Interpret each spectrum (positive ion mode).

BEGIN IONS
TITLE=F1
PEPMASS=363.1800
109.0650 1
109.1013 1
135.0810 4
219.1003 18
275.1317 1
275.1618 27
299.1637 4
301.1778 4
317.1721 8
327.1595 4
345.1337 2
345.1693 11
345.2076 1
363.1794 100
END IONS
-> The ion is C20H27O6+. A better scan would help confirm this. RT = 6.6 min

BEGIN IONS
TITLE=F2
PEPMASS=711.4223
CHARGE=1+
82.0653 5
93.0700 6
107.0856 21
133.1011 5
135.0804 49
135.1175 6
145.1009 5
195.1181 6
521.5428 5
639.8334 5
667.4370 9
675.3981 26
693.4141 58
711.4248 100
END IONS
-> Precursor loses H2O to 693.4141. Fragments with one fitting formula: 145.1009 C11H13+, 135.1175 C10H15+, 135.0804 C9H11O+, 133.1011 C10H13+, 107.0856 C8H11+, 93.0700 C7H9+, 82.0653 C5H8N+. RT = 6.4 min

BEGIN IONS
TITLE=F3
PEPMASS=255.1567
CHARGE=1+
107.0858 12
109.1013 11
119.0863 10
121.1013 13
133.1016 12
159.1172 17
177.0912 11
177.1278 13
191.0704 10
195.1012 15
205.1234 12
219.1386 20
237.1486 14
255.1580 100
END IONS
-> The ion is C12H24NaO4+. Another ion of the same compound would help confirm this. RT = 6.4 min.
Peak assignments: 255.1580 C12H24NaO4+ (precursor); 177.1278 C12H17O+ loss of H7NaO3; 159.1172 C12H15+ loss of H9NaO4; 133.1016 C10H13+ loss of C2H11NaO4; 121.1013 C9H13+ loss of C3H11NaO4; 119.0863 C9H11+ loss of C3H13NaO4; 109.1013 C8H13+ loss of C4H11NaO4; 107.0858 C8H11+ loss of C4H13NaO4

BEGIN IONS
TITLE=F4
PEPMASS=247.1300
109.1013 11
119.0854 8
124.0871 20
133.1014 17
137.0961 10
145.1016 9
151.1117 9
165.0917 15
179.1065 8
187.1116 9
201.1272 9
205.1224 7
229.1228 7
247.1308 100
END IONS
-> C13H20NaO3+; most likely C13H20O3 as [M+Na]+. No structure assigned. Another ion of the same compound would help confirm this. RT = 6.6 min.
Peak assignments: 247.1308 C13H20NaO3+ (precursor); 205.1224 C13H17O2+ loss of H3NaO; 187.1116 C13H15O+ loss of H5NaO2; 179.1065 C11H15O2+ loss of C2H5NaO; 165.0917 C10H13O2+ loss of C3H7NaO; 151.1117 C10H15O+ loss of C3H5NaO2; 145.1016 C11H13+ loss of C2H7NaO3; 137.0961 C9H13O+ loss of C4H7NaO2; 133.1014 C10H13+ loss of C3H7NaO3; 119.0854 C9H11+ loss of C4H9NaO3; 109.1013 C8H13+ loss of C5H7NaO3

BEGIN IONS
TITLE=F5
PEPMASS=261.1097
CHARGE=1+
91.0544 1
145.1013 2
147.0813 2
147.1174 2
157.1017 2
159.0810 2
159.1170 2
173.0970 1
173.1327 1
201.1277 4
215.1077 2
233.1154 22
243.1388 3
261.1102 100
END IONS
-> Best ion formula, uncertain: C13H18NaO4+. A better scan would help confirm this. RT = 6.3 min.
Peak assignments: 261.1102 C13H18NaO4+ (precursor); 233.1154 C12H18NaO3+ loss of CO; 173.0970 C12H13O+ loss of CH5NaO3; 159.1170 C12H15+ loss of CH3NaO4; 159.0810 C11H11O+ loss of C2H7NaO3; 157.1017 C12H13+ loss of CH5NaO4; 147.1174 C11H15+ loss of C2H3NaO4; 147.0813 C10H11O+ loss of C3H7NaO3; 145.1013 C11H13+ loss of C2H5NaO4; 91.0544 C7H7+ loss of C6H11NaO4

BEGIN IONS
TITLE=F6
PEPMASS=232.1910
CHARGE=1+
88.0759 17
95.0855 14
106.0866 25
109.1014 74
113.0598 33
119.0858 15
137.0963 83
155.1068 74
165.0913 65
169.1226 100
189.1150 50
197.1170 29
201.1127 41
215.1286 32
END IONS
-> Best ion formula, uncertain: C12H26NO3+. A better scan would help confirm this. RT = 6.5 min.
Peak assignments: 169.1226 C10H17O2+ loss of C2H9NO; 155.1068 C9H15O2+ loss of C3H11NO; 137.0963 C9H13O+ loss of C3H13NO2; 119.0858 C9H11+ loss of C3H15NO3; 113.0598 C6H9O2+ loss of C6H17NO; 109.1014 C8H13+ loss of C4H13NO3; 95.0855 C7H11+ loss of C5H15NO3

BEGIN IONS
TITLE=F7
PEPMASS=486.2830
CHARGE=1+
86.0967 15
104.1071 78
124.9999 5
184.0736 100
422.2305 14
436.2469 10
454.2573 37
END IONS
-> Best ion formula, uncertain: C21H45NO9P+. RT = 6.6 min.
Peak assignments: 454.2573 C20H41NO8P+ loss of CH4O; 436.2469 C20H39NO7P+ loss of CH6O2; 422.2305 C19H37NO7P+ loss of C2H8O2; 184.0736 C5H15NO4P+; 124.9999 C2H6O4P+; 104.1071 C5H14NO+; 86.0967 C5H12N+

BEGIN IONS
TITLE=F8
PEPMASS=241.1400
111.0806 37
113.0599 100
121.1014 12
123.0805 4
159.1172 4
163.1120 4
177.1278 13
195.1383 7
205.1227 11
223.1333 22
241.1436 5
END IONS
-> Formula candidates: C8H21N2O6+ (score 0.12, explains 46%). RT = 6.4 min

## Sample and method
Sample origin: Pseudo-nitzschia multiseries
Instrument: Q-Exactive
Study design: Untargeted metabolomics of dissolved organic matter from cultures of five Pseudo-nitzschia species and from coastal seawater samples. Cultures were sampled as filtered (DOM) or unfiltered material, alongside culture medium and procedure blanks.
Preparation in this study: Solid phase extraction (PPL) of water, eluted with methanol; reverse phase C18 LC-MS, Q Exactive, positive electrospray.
Material: culture dissolved organic matter
Extract: unfiltered
Data set: Pseudonitzschia Metabolomes
